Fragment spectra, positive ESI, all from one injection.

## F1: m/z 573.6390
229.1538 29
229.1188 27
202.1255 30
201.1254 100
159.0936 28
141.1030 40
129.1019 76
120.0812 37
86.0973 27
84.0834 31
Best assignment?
Fragments with one fitting formula: 141.1030 C7H13N2O+, 120.0812 C8H10N+, 86.0973 C5H12N+. Possible markers: 120.0812 (phenylalanine immonium), 86.0973 (leucine or isoleucine immonium). Retention 246 s.

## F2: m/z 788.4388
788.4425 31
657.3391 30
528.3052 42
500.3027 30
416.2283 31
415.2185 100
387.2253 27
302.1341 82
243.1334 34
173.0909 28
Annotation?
Likely formula C35H61N7O13 ([M+H]+, ion C35H62N7O13+). Class: Carboxylic acids and derivatives. Estimated probability 0.86. Retention 248 s.
Annotated peaks: 243.1334 C11H19N2O4+; 528.3052 C24H42N5O8+; 788.4425 C35H62N7O13+ (precursor)

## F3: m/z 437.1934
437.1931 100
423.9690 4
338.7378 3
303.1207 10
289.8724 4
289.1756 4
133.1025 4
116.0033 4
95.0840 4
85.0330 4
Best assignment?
Best ion formula, uncertain: C24H30NaO6+. Retention 367 s.

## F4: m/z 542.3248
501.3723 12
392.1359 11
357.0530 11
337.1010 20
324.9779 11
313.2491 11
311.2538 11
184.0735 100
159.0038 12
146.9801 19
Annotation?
Composition C28H49NO7P+; not identified further. Retention 372 s.

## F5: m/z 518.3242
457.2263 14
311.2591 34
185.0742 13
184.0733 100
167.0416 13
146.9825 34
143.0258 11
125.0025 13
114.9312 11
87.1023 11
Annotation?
A weak lead: LPC 18:3, C26H48NO7P, [M+H]+. Estimated probability 0.58. Retention 373 s.
Annotated peaks: 311.2591 C19H35O3+

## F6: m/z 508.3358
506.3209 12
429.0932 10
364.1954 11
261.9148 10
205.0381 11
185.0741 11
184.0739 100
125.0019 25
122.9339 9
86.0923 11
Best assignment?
A weak lead: LPC 17:1, C25H50NO7P, [M+H]+. A better scan would help confirm this. Estimated probability 0.65. Retention 391 s.

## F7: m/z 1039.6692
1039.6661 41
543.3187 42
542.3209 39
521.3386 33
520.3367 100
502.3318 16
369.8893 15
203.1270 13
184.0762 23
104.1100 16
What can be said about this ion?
Best ion formula, uncertain: C52H101N2O14P2+. This ion alone may not settle the call. Much of the strong signal is not assigned to this ion. Retention 394 s.

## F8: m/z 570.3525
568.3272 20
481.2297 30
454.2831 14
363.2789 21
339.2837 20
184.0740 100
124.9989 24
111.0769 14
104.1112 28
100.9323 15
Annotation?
A weak lead: LPC 22:5, C30H52NO7P, [M+H]+. Retention 400 s.

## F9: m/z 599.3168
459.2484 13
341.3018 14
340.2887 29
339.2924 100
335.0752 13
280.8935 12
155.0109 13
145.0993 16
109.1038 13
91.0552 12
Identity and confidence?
Best ion formula, uncertain: C27H52O12P+. Retention 404 s.

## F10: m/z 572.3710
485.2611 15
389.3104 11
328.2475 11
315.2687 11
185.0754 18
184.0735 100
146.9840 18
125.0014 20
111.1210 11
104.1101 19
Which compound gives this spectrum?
Likely formula C30H54NO7P ([M+H]+, ion C30H55NO7P+). Class: Glycerophospholipids. Estimated probability 0.78. Retention 419 s.
Candidates for C30H54NO7P [M+H]+, with the chance of each: 9% CCCCCCCCCCCCCCc1ccc(OCC(COP(=O)([O-])OCC[N+](C)(C)C)OC(C)=O)cc1; 91% something else
Annotated peaks: 146.9840 C4H4O4P+; 315.2687 C22H35O+; 328.2475 C18H34NO4+; 389.3104 C28H39N+•

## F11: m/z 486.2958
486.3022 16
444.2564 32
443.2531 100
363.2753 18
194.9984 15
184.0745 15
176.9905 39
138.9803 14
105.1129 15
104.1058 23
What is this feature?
A weak lead: LPE O-18:2, C23H46NO6P, [M+Na]+. Estimated probability 0.62. Retention 422 s.
Annotated peaks: 104.1058 C5H14NO+; 443.2531 C21H41NaO6P+

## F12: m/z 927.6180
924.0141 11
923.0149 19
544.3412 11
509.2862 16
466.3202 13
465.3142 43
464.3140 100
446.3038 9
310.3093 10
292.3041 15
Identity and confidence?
A weak lead: LPE O-18:2, C23H46NO6P, [2M+H]+. This ion alone may not settle the call. Estimated probability 0.57. Retention 423 s.
Annotated peaks: 310.3093 C20H40NO+; 544.3412 C28H51NO7P+

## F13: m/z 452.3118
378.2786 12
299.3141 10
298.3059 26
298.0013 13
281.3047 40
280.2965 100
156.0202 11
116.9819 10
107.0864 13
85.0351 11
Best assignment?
Best ion formula, uncertain: C22H47NO6P+. Retention 428 s.

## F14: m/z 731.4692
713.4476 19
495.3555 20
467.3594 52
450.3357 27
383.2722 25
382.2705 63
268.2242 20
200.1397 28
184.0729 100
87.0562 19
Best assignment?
Fragments with one fitting formula: 87.0562 C3H7N2O+. Retention 437 s.

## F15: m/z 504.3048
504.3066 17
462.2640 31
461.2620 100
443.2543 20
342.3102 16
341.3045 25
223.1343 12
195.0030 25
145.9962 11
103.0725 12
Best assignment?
Likely the lipid LPE 18:0 (C23H48NO7P, [M+Na]+). Estimated probability 0.82. Retention 440 s.
Annotated peaks: 195.0030 C3H9NaO6P+; 223.1343 C13H19O3+; 341.3045 C21H41O3+; 443.2543 C21H41NaO6P+; 461.2620 C21H43NaO7P+; 504.3066 C23H48NNaO7P+ (precursor)

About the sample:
Sample origin: Homo sapiens
Instrument: maXis
Study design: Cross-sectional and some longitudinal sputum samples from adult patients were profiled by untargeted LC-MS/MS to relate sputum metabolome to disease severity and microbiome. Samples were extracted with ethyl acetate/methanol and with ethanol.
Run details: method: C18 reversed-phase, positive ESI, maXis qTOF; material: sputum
Dataset: Cross Sectional CF Sputum Samples
